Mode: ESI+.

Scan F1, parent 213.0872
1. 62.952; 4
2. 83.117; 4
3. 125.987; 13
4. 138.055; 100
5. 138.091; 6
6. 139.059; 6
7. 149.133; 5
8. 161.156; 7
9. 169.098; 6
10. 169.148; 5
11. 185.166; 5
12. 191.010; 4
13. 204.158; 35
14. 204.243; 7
Small ions: 138.091 C8H12NO+, 138.055 C7H8NO2+. Retention time: 104 s.

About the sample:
Study organism: Bacteria
Mass spectrometer: LTQ Orbitrap
Sample: material: fermentation extract (cells and resin, ethyl acetate); strain: isolate KP062; medium: ISP-2 broth with sea salt; method: LTQ Orbitrap positive mode
Title: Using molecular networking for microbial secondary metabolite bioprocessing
Tags: Actinomycetes, Bacillus
